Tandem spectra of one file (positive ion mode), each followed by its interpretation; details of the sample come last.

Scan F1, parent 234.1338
83.049	18	C5H7O+
99.044	33	C5H7O2+
100.076	24	C5H10NO+
110.060	54	C6H8NO+
111.044	43	C6H7O2+
124.076	17	C7H10NO+
125.060	26	C7H9O2+
128.071	100	C6H10NO2+
142.086	93	C7H12NO2+
152.071	19	C8H10NO2+
160.097	81	C7H14NO3+
170.081	98	C8H12NO3+
184.097	53	C9H14NO3+
202.108	88	C9H16NO4+
Assignment: [M+H]+ of C10H19NO5; a weak lead is N-(4-hydroxy-2,5-dimethoxy-6-methyloxan-3-yl)acetamide, COC1OC(C)C(OC)C(O)C1NC(C)=O or something close to it. Likely class: Organooxygen compounds. It comes off at 119 s.

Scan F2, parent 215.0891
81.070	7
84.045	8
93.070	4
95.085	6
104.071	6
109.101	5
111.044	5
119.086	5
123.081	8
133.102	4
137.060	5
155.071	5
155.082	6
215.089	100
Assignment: Tentative composition C8H16NaO5+. This ion alone may not settle the call. It comes off at 119 s.

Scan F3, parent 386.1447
245.117	26	C15H17O3+
287.128	38
305.102	44	C16H17O6+
305.139	39
315.123	28
323.113	52	C16H19O7+
324.023	38
333.097	37	C17H17O7+
333.134	71
351.108	88	C17H19O8+
351.144	79
369.045	100
369.118	60	C17H21O9+
369.156	45
Assignment: C17H24NO9+; most likely C17H20O9 as [M+NH4]+. No structure assigned. It comes off at 263 s.

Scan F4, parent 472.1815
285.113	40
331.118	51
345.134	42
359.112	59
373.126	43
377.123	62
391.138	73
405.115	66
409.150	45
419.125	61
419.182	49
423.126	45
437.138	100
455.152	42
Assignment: Composition C21H30NO11+; not identified further. It comes off at 314 s.

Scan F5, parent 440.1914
285.112	27
299.128	35	C18H19O4+
327.123	41	C19H19O5+
341.139	26	C20H21O5+
345.134	56	C19H21O6+
359.149	52	C20H23O6+
373.128	47	C20H21O7+
377.160	46	C20H25O7+
387.143	42	C21H23O7+
387.182	32
391.140	45	C20H23O8+
405.153	100
405.193	23
423.166	65	C21H27O9+
Assignment: C21H30NO9+; most likely C21H26O9 as [M+NH4]+. No structure assigned. It comes off at 356 s.

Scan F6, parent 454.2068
299.128	53
313.143	50	C19H21O4+
327.123	49	C19H19O5+
341.139	61	C20H21O5+
345.134	46	C19H21O6+
359.149	77	C20H23O6+
373.165	48	C21H25O6+
377.162	45
387.144	67	C21H23O7+
391.178	39
401.153	42
405.157	80
419.168	100
437.183	72
Assignment: Composition C22H32NO9+; not identified further. It comes off at 405 s.

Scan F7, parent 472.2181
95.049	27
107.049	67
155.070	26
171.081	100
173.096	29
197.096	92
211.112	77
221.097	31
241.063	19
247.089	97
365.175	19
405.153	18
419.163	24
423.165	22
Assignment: Low-mass fragments fit 155.070 C8H11O3+, 107.049 C7H7O+, 95.049 C6H7O+. It comes off at 446 s.

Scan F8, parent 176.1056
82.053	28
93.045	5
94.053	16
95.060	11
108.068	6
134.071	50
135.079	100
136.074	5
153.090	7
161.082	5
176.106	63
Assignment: Low-mass fragments fit 161.082 C8H9N4+, 134.071 C7H8N3+. It comes off at 698 s.

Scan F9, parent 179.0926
95.060	24	C5H7N2+
97.040	11	C4H5N2O+
97.076	9	C5H9N2+
110.072	7	C5H8N3+
111.092	7	C6H11N2+
122.071	9	C6H8N3+
136.087	10	C7H10N3+
137.082	100	C6H9N4+
138.087	7
138.102	12
161.082	7	C8H9N4+
162.086	9
162.103	11
179.093	27	precursor
Assignment: C8H11N4O+; most likely C8H10N4O as [M+H]+. No structure assigned. It comes off at 832 s.

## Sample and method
Mass spectrometer: Q Exactive
Preparation in this study: Dissolved organic matter, solid-phase extracted (PPL); LC-MS/MS on Q Exactive, positive mode.
Method: Q Exactive, positive mode, MS2
Material: dissolved organic matter
Project: DOM Interlab-LCMS Lab1
